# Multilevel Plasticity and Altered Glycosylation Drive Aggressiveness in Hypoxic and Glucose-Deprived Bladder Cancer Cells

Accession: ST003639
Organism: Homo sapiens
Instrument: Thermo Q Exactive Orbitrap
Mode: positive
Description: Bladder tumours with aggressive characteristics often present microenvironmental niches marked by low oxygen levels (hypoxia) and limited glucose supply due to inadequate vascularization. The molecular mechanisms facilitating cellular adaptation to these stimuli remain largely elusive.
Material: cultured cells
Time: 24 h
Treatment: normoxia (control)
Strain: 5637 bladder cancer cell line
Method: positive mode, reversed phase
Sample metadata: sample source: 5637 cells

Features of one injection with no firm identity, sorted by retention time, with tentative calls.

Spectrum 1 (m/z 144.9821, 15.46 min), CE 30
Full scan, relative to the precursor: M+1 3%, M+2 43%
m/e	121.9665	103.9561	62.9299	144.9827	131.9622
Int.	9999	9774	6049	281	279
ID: Reads as inorganic or metal-containing ion.

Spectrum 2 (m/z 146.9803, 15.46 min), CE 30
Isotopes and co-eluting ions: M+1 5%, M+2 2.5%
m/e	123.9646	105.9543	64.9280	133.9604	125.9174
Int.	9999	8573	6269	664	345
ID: Reads as inorganic or metal-containing ion.

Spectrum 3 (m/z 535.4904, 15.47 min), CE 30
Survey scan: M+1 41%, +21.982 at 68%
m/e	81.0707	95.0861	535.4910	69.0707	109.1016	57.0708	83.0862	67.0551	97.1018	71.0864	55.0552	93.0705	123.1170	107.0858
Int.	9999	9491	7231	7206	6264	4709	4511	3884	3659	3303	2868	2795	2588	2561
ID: Low-mass fragments fit 123.1170 C9H15+, 109.1016 C8H13+, 107.0858 C8H11+, 97.1018 C7H13+, 95.0861 C7H11+, 93.0705 C7H9+, 83.0862 C6H11+, 81.0707 C6H9+, 71.0864 C5H11+, 69.0707 C5H9+, 67.0551 C5H7+, 57.0708 C4H9+, 55.0552 C4H7+. Candidate ion formulas, none certain: C35H67OS+ (score 0.40, explains 97%).

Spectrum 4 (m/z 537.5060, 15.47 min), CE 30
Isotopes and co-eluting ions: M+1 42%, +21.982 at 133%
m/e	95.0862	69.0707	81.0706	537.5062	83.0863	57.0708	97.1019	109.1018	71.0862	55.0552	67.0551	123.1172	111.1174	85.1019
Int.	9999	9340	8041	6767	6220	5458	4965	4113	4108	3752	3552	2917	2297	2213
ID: Low-mass fragments fit 123.1172 C9H15+, 111.1174 C8H15+, 109.1018 C8H13+, 97.1019 C7H13+, 95.0862 C7H11+, 85.1019 C6H13+, 83.0863 C6H11+, 81.0706 C6H9+, 71.0862 C5H11+, 69.0707 C5H9+, 67.0551 C5H7+, 57.0708 C4H9+, 55.0552 C4H7+. Candidate ion formulas, none certain: C35H69OS+ (score 0.41, explains 93%).

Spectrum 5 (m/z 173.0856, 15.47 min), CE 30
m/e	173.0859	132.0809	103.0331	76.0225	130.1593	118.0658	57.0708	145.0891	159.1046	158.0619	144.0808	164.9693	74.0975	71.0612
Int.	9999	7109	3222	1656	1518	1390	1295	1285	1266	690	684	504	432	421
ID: Tentative composition C6H13N4S+. The spectrum may be mixed.

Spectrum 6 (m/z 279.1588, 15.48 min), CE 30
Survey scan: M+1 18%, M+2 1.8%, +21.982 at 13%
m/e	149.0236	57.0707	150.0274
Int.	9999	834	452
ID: Tentatively Dibutyl phthalate, CCCCOC(=O)c1ccccc1C(=O)OCCCC or a related isomer (C16H22O4, [M+H]+). Likely class: Benzene and substituted derivatives.
Candidates for C16H22O4 [M+H]+, with the chance of each: Dibutyl phthalate, CCCCOC(=O)c1ccccc1C(=O)OCCCC 68%; Diisobutyl phthalate, CC(C)COC(=O)c1ccccc1C(=O)OCC(C)C 9%; none of these 23%
Assigned peaks: 149.0236 C8H5O3+ (C8H18O lost); 57.0707 C4H9+

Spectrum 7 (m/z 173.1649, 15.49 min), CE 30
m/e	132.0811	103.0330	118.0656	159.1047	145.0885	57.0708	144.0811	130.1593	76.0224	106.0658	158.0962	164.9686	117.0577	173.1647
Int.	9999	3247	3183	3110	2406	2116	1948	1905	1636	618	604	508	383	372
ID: Low-mass fragments fit 130.1593 C8H20N+, 57.0708 C4H9+. The spectrum may be mixed.

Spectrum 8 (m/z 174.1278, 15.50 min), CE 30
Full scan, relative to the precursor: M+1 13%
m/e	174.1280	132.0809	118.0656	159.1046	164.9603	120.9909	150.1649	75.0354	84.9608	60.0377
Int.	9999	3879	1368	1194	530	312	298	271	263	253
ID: [M+H]+ of C12H15N; best candidate, uncertain: 2,2,4-Trimethyl-1,2-dihydroquinoline, CC1=CC(C)(C)Nc2ccccc21.
Candidates for C12H15N [M+H]+, with the chance of each: 2,2,4-Trimethyl-1,2-dihydroquinoline, CC1=CC(C)(C)Nc2ccccc21 64%; none of these 36%
Assigned peaks: 174.1280 C12H16N+ (precursor); 159.1046 C11H13N+•; 132.0809 C9H10N+ (C3H6 lost); 118.0656 C8H8N+ (C4H8 lost)

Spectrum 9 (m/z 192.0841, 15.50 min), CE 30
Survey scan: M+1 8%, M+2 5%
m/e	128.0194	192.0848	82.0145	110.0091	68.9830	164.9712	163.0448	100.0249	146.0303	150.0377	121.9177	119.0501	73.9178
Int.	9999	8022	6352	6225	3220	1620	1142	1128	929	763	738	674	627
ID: Ion formula C11H14NS+; adduct and structure open. This scan alone may not settle the call. Some main peaks are unassigned, so the spectrum may be mixed.

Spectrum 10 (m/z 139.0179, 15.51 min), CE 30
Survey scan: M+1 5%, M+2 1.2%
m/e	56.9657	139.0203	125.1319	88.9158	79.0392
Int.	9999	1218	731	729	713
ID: Reads as inorganic or metal-containing ion.

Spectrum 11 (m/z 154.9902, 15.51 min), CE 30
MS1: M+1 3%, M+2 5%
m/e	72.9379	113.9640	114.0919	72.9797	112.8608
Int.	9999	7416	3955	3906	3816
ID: Reads as inorganic or metal-containing ion.

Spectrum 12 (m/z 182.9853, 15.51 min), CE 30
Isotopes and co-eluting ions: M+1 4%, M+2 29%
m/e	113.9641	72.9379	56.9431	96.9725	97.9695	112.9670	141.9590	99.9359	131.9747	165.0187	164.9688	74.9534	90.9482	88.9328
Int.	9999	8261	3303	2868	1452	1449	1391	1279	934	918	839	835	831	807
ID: Reads as inorganic or metal-containing ion.

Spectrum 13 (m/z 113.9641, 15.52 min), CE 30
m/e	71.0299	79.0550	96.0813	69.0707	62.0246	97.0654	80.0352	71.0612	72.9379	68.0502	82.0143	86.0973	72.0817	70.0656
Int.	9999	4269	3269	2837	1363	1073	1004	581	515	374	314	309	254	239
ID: Unassigned. The spectrum may be mixed.

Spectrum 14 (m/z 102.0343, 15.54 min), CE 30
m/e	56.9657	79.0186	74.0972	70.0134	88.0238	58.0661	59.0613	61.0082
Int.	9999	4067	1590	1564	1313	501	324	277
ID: No annotation. The spectrum may be mixed.

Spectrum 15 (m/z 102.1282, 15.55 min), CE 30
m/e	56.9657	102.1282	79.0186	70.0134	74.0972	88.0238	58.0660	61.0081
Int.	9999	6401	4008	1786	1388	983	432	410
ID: Tentative composition C6H16N+. This scan alone may not settle the call. Some main peaks are unassigned, so the spectrum may be mixed. The spectrum may be mixed.

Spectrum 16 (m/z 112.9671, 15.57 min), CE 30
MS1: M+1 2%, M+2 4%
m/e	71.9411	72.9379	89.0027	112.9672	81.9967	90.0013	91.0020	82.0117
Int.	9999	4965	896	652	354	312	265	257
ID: Reads as inorganic or metal-containing ion.

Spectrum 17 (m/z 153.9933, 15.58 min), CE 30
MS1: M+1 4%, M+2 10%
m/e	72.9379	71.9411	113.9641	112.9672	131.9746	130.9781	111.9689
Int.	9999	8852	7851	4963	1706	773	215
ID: Reads as inorganic or metal-containing ion.

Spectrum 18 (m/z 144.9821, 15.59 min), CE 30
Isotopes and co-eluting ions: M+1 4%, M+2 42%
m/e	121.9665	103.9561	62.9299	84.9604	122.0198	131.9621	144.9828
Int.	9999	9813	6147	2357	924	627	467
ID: Reads as inorganic or metal-containing ion.

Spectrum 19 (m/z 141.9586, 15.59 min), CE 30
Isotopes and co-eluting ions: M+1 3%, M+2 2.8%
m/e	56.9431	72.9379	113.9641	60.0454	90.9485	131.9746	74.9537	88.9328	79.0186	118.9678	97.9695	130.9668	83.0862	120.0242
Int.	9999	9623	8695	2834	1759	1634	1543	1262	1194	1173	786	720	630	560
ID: Reads as inorganic or metal-containing ion.

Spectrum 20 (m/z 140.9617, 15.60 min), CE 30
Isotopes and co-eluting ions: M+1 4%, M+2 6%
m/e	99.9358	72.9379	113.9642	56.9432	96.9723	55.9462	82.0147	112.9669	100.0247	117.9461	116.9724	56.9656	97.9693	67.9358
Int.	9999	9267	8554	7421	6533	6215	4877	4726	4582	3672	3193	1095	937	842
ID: Reads as inorganic or metal-containing ion.

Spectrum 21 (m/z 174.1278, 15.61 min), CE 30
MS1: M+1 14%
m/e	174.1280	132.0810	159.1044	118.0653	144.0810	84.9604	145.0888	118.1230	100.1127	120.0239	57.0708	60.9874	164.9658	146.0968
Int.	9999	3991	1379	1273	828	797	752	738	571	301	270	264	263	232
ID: [M+H]+ of C12H15N, probably 2,2,4-Trimethyl-1,2-dihydroquinoline, CC1=CC(C)(C)Nc2ccccc21. Likely class: Quinolines and derivatives.
Candidates for C12H15N [M+H]+, with the chance of each: 2,2,4-Trimethyl-1,2-dihydroquinoline, CC1=CC(C)(C)Nc2ccccc21 84%; none of these 16%
Assigned peaks: 174.1280 C12H16N+ (precursor); 159.1044 C11H13N+•; 146.0968 C10H12N+ (C2H4 lost); 145.0888 C10H11N+•; 144.0810 C10H10N+ (C2H6 lost); 132.0810 C9H10N+ (C3H6 lost); 118.0653 C8H8N+ (C4H8 lost); 57.0708 C4H9+ (C8H7N lost)

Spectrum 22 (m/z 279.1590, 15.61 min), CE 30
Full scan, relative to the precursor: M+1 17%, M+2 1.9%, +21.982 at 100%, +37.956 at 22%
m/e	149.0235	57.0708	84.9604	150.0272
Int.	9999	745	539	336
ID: C16H23O4+; most likely C16H22O4 as [M+H]+. No structure assigned. Likely class: Benzene and substituted derivatives.
Candidates for C16H22O4 [M+H]+, with the chance of each: Dibutyl phthalate, CCCCOC(=O)c1ccccc1C(=O)OCCCC 30%; Diisobutyl phthalate, CC(C)COC(=O)c1ccccc1C(=O)OCC(C)C 6%; Octyl hydrogen phthalate, CCCCCCCCOC(=O)c1ccccc1C(=O)O 4%; none of these 60%
Assigned peaks: 149.0235 C8H5O3+ (C8H18O lost); 57.0708 C4H9+

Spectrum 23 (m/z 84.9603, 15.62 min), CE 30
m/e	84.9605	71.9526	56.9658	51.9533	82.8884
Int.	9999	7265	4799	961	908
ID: Reads as inorganic or metal-containing ion. This scan alone may not settle the call.

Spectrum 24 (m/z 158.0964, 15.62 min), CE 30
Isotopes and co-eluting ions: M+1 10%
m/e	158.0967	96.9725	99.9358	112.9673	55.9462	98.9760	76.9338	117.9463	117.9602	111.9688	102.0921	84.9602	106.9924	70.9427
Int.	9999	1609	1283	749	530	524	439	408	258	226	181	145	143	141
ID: Tentative composition C11H12N+. May be an in-source fragment.

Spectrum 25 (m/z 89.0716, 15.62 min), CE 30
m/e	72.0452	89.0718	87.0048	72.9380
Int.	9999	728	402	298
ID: C3H9N2O+; most likely C3H8N2O as [M+H]+. No structure assigned. The spectrum may be mixed.
Candidates for C3H8N2O [M+H]+, with the chance of each: 1,1-Dimethylurea, CN(C)C(N)=O 7%; beta-alaninamide, NCCC(N)=O 7%; none of these 86%
Assigned peaks: 89.0718 C3H9N2O+ (precursor); 72.0452 C3H6NO+ (NH3 lost)

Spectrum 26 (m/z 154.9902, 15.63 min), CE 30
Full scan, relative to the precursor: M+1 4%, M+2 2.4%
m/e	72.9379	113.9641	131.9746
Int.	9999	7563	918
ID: Reads as inorganic or metal-containing ion.

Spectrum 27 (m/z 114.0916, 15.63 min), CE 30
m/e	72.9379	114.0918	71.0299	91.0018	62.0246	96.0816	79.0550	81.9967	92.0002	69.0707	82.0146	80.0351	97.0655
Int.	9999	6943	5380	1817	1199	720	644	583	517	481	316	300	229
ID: Ion formula C6H12NO+; adduct and structure open. This scan alone may not settle the call. Some main peaks are unassigned, so the spectrum may be mixed. The spectrum may be mixed.

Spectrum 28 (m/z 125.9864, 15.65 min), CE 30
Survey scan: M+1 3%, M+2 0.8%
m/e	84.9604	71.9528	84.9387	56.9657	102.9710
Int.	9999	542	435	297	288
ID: Reads as inorganic or metal-containing ion.

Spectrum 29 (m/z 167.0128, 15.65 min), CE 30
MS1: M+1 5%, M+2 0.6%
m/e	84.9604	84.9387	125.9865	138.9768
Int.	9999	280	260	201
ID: Reads as inorganic or metal-containing ion.
